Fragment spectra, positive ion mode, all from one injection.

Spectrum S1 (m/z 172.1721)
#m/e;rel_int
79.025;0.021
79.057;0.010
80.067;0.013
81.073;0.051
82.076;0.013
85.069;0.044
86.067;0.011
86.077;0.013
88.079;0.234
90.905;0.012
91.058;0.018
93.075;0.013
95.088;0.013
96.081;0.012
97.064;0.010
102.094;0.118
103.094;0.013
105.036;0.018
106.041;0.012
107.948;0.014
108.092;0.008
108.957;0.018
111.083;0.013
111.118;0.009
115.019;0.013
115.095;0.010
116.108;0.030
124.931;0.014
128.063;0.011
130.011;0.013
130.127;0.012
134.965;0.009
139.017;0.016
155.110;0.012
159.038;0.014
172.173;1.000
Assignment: By mass alone: 116.108 C6H14NO+. No confident formula. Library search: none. RT = 164 s

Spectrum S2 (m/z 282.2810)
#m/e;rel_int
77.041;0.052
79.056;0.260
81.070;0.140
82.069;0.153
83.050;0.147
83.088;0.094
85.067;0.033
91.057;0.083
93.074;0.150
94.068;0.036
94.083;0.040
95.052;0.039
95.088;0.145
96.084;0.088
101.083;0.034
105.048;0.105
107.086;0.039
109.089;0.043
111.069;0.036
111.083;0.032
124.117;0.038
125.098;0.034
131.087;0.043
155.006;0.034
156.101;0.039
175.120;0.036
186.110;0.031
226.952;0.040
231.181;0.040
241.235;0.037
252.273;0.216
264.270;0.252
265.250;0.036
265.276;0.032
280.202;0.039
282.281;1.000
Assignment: Precursor loses H2O to 264.270. Ion formula probably C18H36NO+. RT = 164 s

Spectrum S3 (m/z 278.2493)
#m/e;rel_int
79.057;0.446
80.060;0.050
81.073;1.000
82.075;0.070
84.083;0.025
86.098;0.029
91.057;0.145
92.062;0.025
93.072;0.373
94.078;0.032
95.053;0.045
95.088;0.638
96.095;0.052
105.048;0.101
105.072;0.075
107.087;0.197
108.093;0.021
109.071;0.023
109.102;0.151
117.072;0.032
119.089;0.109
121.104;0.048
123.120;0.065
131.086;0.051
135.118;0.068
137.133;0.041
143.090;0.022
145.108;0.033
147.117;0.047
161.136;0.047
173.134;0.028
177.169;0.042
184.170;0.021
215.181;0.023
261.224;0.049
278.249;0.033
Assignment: Fragment formulas: 109.102 C8H13+, 107.087 C8H11+. The ion is C18H32NO+. Some main peaks are unassigned, so the spectrum may be mixed. RT = 169 s

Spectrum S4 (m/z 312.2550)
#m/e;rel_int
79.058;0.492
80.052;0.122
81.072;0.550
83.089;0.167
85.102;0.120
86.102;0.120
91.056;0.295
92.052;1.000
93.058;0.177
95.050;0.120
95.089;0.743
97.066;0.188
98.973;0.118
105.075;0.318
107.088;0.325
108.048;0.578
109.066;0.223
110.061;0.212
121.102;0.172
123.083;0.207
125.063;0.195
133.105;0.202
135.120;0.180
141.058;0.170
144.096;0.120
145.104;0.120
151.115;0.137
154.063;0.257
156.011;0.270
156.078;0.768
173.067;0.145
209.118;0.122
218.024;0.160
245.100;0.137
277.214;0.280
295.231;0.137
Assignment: Ion formula probably C18H34NO3+. This ion alone may not settle the call. Some main peaks are unassigned, so the spectrum may be mixed. RT = 163 s

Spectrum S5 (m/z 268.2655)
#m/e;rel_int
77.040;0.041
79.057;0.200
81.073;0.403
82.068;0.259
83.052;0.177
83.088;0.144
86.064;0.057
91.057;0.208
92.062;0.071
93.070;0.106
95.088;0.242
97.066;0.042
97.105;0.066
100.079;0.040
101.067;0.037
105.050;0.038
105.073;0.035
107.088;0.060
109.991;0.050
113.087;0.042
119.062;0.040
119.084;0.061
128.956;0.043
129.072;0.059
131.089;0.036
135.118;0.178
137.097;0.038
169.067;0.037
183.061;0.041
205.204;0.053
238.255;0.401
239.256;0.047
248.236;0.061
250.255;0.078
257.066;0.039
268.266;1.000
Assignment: Precursor loses H2O to 250.255, CH2O to 238.255. Fragment formulas: 238.255 C16H32N+, 135.118 C10H15+, 93.070 C7H9+. Ion formula probably C17H34NO+. RT = 161 s

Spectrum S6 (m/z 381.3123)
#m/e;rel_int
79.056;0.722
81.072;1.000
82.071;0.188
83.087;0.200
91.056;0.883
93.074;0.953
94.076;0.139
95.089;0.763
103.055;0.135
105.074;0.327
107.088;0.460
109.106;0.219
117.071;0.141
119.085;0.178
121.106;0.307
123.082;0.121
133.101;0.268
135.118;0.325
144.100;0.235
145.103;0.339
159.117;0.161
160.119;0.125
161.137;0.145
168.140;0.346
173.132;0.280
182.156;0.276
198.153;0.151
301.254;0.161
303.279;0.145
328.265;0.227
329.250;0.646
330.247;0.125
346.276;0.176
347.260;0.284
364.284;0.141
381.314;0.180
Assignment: Precursor loses H2O + NH3 to 346.276. Ion formula probably C22H41N2O3+. This scan alone may not settle the call. Some main peaks are unassigned, so the spectrum may be mixed. RT = 164 s

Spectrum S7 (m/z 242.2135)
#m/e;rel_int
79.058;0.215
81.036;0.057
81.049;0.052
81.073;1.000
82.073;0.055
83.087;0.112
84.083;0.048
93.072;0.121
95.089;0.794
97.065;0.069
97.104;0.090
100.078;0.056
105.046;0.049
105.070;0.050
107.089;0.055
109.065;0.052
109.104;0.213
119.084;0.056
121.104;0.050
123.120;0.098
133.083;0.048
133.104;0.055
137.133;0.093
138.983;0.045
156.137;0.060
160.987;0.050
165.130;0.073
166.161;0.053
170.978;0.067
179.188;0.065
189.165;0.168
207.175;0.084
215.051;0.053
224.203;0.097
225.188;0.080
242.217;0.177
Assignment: Assigned ions: 224.203 C14H26NO+, 207.175 C14H23O+, 189.165 C14H21+, 137.133 C10H17+, 109.065 C7H9O+, 97.065 C6H9O+. The ion is C14H28NO2+. Some main peaks are unassigned, so the spectrum may be mixed. RT = 162 s

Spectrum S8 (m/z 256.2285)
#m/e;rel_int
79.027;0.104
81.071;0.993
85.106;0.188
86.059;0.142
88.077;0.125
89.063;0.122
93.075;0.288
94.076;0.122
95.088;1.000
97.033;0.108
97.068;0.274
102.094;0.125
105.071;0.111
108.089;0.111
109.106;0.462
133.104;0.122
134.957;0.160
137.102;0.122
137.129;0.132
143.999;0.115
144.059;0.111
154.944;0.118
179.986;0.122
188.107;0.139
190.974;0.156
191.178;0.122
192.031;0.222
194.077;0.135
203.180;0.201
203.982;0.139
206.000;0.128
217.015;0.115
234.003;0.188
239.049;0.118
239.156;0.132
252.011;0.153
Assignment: Fragment formulas: 203.180 C15H23+, 88.077 C4H10NO+. Ion formula probably C15H30NO2+. Some main peaks are unassigned, so the spectrum may be mixed. RT = 170 s

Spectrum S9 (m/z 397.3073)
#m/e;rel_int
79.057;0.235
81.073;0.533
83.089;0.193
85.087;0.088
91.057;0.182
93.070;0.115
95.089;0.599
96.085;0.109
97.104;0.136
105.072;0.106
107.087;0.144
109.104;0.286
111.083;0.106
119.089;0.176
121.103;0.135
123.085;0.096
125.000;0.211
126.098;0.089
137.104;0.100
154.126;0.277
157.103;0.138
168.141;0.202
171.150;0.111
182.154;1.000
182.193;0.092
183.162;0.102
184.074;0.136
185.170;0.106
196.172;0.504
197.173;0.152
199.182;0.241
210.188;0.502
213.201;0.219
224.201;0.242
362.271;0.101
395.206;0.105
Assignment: Precursor loses H2O + NH3 to 362.271. Fragments: 224.201 C14H26NO+, 199.182 C11H23N2O+, 196.172 C12H22NO+, 182.154 C11H20NO+. Ion formula probably C22H41N2O4+. Some main peaks are unassigned, so the spectrum may be mixed. RT = 159 s

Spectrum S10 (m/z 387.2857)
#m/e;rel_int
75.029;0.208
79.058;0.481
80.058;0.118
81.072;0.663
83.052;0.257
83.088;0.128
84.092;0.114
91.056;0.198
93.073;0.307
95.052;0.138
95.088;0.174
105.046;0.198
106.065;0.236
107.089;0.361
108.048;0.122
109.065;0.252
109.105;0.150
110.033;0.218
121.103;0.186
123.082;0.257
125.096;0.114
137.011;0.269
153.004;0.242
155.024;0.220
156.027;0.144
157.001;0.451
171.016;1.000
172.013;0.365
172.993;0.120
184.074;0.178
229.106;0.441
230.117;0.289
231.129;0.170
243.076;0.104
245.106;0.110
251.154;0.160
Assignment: By mass alone: 121.103 C9H13+, 106.065 C7H8N+. No confident formula. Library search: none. RT = 162 s

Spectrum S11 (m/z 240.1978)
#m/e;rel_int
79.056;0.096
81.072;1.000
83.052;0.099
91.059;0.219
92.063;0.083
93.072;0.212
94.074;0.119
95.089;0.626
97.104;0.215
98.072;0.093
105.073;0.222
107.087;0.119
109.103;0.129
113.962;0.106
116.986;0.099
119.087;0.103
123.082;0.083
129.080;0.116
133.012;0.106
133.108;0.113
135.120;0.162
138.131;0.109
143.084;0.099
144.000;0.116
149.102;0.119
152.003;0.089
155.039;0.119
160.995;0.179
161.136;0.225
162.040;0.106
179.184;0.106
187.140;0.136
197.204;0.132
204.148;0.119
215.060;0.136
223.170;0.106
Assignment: Precursor loses NH3 to 223.170. Ion formula probably C14H26NO2+. This scan alone may not settle the call. Some main peaks are unassigned, so the spectrum may be mixed. RT = 160 s

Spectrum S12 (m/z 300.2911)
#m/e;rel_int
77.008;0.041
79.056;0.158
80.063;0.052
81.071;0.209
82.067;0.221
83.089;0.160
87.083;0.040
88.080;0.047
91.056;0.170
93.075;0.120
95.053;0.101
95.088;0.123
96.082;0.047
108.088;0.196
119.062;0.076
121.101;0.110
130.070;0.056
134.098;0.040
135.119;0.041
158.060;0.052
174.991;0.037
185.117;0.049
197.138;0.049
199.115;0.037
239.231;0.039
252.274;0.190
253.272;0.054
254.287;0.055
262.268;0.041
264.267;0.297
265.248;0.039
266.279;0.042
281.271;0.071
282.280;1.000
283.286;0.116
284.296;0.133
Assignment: Precursor loses H2O to 282.280. Main product ions: 282.280 C18H36NO+, 264.267 C18H34N+. The ion is C18H38NO2+. RT = 167 s

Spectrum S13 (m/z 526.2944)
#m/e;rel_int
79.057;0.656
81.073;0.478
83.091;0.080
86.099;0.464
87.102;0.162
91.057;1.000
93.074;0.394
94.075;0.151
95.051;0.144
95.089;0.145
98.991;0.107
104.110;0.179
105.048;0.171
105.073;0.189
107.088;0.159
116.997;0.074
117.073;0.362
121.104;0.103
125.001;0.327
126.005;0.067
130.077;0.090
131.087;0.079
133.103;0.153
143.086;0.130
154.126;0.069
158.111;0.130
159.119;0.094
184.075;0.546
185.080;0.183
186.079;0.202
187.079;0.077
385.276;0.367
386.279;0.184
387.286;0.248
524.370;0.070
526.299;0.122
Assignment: Precursor loses C2H8NO4P to 385.276. By mass alone: 143.086 C11H11+, 131.087 C10H11+, 95.051 C6H7O+. No confident formula. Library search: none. RT = 173 s

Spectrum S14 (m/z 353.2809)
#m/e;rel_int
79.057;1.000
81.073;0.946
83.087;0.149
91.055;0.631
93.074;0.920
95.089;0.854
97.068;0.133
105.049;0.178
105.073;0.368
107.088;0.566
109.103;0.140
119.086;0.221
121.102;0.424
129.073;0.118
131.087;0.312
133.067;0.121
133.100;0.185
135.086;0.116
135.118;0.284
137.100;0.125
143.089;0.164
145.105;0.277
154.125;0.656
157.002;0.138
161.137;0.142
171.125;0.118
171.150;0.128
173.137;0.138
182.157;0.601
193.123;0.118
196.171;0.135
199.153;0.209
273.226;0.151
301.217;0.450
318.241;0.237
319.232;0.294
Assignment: By mass alone: 135.118 C10H15+, 121.102 C9H13+, 91.055 C7H7+. No confident formula. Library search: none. RT = 158 s

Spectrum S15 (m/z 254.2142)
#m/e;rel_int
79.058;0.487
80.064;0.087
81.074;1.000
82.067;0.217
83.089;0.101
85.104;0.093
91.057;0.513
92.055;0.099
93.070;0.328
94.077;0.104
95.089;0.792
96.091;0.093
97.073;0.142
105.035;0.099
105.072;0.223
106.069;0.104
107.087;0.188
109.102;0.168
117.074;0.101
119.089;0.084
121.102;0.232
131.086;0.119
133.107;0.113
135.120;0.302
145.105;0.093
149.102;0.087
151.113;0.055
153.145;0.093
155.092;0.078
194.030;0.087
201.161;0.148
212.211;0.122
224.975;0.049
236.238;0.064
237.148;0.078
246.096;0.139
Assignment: By mass alone: 121.102 C9H13+, 107.087 C8H11+, 82.067 C5H8N+. No confident formula. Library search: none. RT = 163 s

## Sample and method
Acquired on: maXis
Preparation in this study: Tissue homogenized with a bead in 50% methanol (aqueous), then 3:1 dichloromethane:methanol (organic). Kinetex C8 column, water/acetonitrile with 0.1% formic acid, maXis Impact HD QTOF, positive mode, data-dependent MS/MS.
This injection: run type: pooled QC
Data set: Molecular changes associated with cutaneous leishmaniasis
